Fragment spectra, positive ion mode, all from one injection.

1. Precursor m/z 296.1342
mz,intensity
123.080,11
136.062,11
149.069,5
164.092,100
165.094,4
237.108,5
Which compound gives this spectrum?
[M+H]+ of C12H17N5O4; a weak lead is N6,N6-Dimethyladenosine, CN(C)c1ncnc2c1ncn2C1OC(CO)C(O)C1O or something close to it. Class: Purine nucleosides. Retention time: 1.0 min.
Peaks: 164.092 C7H10N5+; 149.069 C8H9N2O+; 136.062 C7H8N2O+•
Candidates for C12H17N5O4 [M+H]+, with the chance of each: 0.30 n6-ethyladenosine, CCNc1ncnc2c1ncn2C1OC(CO)C(O)C1O; 0.07 N6,N6-Dimethyladenosine, CN(C)c1ncnc2c1ncn2C1OC(CO)C(O)C1O; 0.63 something else

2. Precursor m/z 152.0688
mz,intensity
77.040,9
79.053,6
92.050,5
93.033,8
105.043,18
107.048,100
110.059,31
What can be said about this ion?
Likely formula C8H9NO2 ([M+H]+, ion C8H10NO2+). Retention time: 1.5 min.
Peaks: 110.059 C6H8NO+ loss of C2H2O; 107.048 C7H7O+ loss of CH3NO; 93.033 C6H5O+ loss of C2H5NO; 79.053 C6H7+ loss of C2H3NO2
Candidates for C8H9NO2 [M+H]+, with the chance of each: 0.10 4-(Aminomethyl)benzoic acid, NCc1ccc(C(=O)O)cc1; 0.04 2-(4-aminooxyphenyl)acetaldehyde, NOc1ccc(CC=O)cc1; 0.86 something else

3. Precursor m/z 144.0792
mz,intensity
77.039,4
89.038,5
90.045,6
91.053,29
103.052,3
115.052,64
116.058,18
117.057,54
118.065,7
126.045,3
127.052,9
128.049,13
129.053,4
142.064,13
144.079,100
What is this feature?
Mass differences fit NH3 to 127.052. By mass alone: 142.064 C10H8N+, 128.049 C9H6N+, 115.052 C9H7+, 91.053 C7H7+, 89.038 C7H5+, 77.039 C6H5+. Often a marker: 91.053 (benzyl or tropylium); isomers are possible. Retention time: 3.1 min.

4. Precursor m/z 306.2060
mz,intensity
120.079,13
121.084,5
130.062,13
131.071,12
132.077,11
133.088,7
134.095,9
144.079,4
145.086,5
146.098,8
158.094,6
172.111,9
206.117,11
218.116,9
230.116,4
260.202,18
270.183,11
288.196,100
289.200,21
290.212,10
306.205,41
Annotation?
Likely formula C18H27NO3 ([M+H]+, ion C18H28NO3+). Retention time: 3.2 min.

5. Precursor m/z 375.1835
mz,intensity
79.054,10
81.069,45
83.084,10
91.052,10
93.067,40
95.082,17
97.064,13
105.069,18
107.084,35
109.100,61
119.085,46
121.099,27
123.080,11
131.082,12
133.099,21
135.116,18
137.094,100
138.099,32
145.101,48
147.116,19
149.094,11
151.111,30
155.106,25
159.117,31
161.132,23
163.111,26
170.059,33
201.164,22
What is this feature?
By mass alone: 163.111 C11H15O+, 161.132 C12H17+, 155.106 C9H15O2+, 151.111 C10H15O+, 145.101 C11H13+, 135.116 C10H15+, 133.099 C10H13+, 121.099 C9H13+, 119.085 C9H11+, 109.100 C8H13+, 107.084 C8H11+, 105.069 C8H9+, 91.052 C7H7+, 83.084 C6H11+, 81.069 C6H9+, 79.054 C6H7+. Retention time: 3.3 min.

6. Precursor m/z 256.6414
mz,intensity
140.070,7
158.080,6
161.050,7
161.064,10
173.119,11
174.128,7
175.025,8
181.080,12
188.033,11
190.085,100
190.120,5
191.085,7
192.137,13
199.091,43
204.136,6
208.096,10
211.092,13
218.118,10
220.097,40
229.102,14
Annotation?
No confident match or formula. Retention time: 3.4 min.

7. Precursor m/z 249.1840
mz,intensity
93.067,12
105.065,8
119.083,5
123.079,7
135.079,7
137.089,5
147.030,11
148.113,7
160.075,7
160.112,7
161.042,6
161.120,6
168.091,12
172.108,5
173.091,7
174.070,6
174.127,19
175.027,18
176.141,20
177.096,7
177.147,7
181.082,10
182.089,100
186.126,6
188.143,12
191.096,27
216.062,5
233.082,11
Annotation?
By mass alone: 174.127 C12H16N+, 135.079 C9H11O+. Retention time: 3.9 min.

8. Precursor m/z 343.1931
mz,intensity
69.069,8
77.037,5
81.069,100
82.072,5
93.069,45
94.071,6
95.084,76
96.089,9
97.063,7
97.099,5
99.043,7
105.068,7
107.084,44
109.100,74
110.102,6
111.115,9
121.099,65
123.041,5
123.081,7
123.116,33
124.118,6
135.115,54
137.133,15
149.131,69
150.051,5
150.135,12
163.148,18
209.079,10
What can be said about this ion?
Ion formula probably C18H31O4S+. Retention time: 4.6 min.
Peaks: 149.131 C11H17+; 135.115 C10H15+; 123.116 C9H15+; 111.115 C8H15+; 109.100 C8H13+; 107.084 C8H11+; 105.068 C8H9+; 99.043 C5H7O2+; 97.099 C7H13+; 97.063 C6H9O+; 95.084 C7H11+; 93.069 C7H9+; 81.069 C6H9+; 77.037 C6H5+; 69.069 C5H9+

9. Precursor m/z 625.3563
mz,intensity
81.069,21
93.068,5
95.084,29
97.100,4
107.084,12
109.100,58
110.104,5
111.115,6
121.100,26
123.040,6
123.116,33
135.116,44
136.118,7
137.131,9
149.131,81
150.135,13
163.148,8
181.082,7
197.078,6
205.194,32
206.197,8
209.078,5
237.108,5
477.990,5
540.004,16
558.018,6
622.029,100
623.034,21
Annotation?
Ion formula probably C33H53O11+. Retention time: 4.8 min.
Peaks: 205.194 C15H25+; 197.078 C10H13O4+; 149.131 C11H17+; 137.131 C10H17+; 135.116 C10H15+; 123.116 C9H15+; 121.100 C9H13+; 111.115 C8H15+; 109.100 C8H13+; 107.084 C8H11+; 97.100 C7H13+; 95.084 C7H11+; 81.069 C6H9+

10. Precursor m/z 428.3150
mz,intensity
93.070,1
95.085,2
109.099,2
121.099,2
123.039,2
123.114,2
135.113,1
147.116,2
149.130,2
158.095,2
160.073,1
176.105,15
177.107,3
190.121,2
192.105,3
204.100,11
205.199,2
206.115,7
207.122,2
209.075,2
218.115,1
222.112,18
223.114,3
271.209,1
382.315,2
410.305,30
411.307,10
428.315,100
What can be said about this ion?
By mass alone: 158.095 C11H12N+, 149.130 C11H17+, 95.085 C7H11+. Retention time: 4.8 min.

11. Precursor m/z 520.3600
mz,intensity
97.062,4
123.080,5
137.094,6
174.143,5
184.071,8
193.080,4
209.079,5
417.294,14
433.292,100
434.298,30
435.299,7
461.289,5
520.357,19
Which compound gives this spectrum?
Ion formula probably C28H51NNaO6+. This ion alone may not settle the call. Retention time: 5.1 min.
Peaks: 520.357 precursor; 433.292 C26H41O5+ loss of C2H10NNaO; 97.062 C4H10NaO+

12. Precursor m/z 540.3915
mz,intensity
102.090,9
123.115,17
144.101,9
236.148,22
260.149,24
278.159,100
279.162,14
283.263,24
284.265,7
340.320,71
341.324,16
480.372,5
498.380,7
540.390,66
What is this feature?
By mass alone: 144.101 C7H14NO2+, 123.115 C9H15+. Retention time: 5.3 min.

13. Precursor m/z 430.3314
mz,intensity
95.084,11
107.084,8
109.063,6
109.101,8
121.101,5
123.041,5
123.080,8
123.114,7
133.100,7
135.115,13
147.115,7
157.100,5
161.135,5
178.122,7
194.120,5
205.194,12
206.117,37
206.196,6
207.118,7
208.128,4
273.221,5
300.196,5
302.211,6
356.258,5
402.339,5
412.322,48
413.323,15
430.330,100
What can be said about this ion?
By mass alone: 157.100 C12H13+, 147.115 C11H15+, 135.115 C10H15+, 133.100 C10H13+, 121.101 C9H13+, 109.101 C8H13+, 107.084 C8H11+, 95.084 C7H11+. Retention time: 5.4 min.

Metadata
Species: Penicillium aurantiocandidum
Acquired on: impact HD
Preparation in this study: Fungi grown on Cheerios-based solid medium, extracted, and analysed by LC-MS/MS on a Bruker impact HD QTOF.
Medium: Cheerios-based medium
Material: fungal culture extract
Data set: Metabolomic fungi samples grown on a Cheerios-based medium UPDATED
Tags: Metabolomic, fungi, Microbes, Cheerios
